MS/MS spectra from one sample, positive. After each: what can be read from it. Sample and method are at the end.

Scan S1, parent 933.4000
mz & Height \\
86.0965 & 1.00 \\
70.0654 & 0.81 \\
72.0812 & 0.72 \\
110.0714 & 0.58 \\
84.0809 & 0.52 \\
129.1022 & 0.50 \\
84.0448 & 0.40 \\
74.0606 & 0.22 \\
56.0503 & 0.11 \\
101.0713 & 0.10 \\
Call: By mass alone: 129.1022 C6H13N2O+, 110.0714 C5H8N3+, 101.0713 C4H9N2O+, 86.0965 C5H12N+, 84.0809 C5H10N+, 84.0448 C4H6NO+, 74.0606 C3H8NO+, 72.0812 C4H10N+, 70.0654 C4H8N+. Commonly read as 110.0714 (histidine immonium), 86.0965 (leucine or isoleucine immonium), 84.0809 (lysine or pipecolate immonium), though other structures fit. RT 3.4 min.

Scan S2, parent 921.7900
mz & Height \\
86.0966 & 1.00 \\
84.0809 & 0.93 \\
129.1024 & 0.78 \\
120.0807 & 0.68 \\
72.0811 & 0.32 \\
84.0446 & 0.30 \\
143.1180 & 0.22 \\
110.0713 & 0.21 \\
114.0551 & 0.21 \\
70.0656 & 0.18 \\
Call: By mass alone: 143.1180 C7H15N2O+, 129.1024 C6H13N2O+, 120.0807 C8H10N+, 114.0551 C5H8NO2+, 110.0713 C5H8N3+, 86.0966 C5H12N+, 84.0809 C5H10N+, 84.0446 C4H6NO+, 72.0811 C4H10N+, 70.0656 C4H8N+. Commonly read as 120.0807 (phenylalanine immonium), 110.0713 (histidine immonium), 86.0966 (leucine or isoleucine immonium), though other structures fit. RT 4.1 min.

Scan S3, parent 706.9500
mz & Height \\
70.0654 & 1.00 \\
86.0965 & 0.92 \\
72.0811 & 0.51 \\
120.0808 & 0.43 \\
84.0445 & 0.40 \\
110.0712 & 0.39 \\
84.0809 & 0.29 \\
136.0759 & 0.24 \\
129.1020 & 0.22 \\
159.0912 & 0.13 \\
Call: By mass alone: 159.0912 C10H11N2+, 136.0759 C8H10NO+, 129.1020 C6H13N2O+, 120.0808 C8H10N+, 110.0712 C5H8N3+, 86.0965 C5H12N+, 84.0809 C5H10N+, 84.0445 C4H6NO+, 72.0811 C4H10N+, 70.0654 C4H8N+. Commonly read as 136.0759 (tyrosine immonium), 120.0808 (phenylalanine immonium), 110.0712 (histidine immonium), though other structures fit. RT 4.6 min.

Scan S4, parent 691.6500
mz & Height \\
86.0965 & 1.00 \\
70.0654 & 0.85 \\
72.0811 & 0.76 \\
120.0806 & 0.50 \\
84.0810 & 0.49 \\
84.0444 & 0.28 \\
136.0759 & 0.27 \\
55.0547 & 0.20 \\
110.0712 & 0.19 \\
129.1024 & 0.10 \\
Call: By mass alone: 136.0759 C8H10NO+, 129.1024 C6H13N2O+, 120.0806 C8H10N+, 110.0712 C5H8N3+, 86.0965 C5H12N+, 84.0810 C5H10N+, 84.0444 C4H6NO+, 72.0811 C4H10N+, 70.0654 C4H8N+, 55.0547 C4H7+. Commonly read as 136.0759 (tyrosine immonium), 120.0806 (phenylalanine immonium), 110.0712 (histidine immonium), though other structures fit. Tentative formulas, best first: C47H83N2O+ (score 0.32, explains 87%). RT 4.6 min.

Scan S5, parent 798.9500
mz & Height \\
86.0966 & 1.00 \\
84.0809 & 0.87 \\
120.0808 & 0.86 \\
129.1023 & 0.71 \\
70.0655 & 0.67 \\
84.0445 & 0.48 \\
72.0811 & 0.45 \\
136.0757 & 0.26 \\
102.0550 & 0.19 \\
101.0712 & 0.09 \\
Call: By mass alone: 136.0757 C8H10NO+, 129.1023 C6H13N2O+, 120.0808 C8H10N+, 102.0550 C4H8NO2+, 101.0712 C4H9N2O+, 86.0966 C5H12N+, 84.0809 C5H10N+, 84.0445 C4H6NO+, 72.0811 C4H10N+, 70.0655 C4H8N+. Commonly read as 136.0757 (tyrosine immonium), 120.0808 (phenylalanine immonium), 86.0966 (leucine or isoleucine immonium), though other structures fit. RT 4.7 min.

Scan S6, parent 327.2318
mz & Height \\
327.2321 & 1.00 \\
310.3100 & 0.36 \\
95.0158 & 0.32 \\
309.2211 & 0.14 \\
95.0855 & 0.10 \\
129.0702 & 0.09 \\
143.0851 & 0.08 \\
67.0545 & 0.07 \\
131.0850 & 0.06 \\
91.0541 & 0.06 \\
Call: Ion formula probably C22H31O2+. RT 6.8 min.

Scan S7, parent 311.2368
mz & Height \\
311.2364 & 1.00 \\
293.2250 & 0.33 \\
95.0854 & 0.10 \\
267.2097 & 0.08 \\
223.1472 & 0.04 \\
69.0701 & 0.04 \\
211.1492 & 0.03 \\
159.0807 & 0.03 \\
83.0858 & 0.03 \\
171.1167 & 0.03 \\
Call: Composition C22H31O+; not identified further. RT 7.7 min.

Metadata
Organism: Mus musculus
Mass spectrometer: Q Exactive
Sex: female
Extract: methanol-water (1:1)
Method: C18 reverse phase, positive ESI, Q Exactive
Material: kidney
Data set: ABX 3D Mouse Plates 17-21
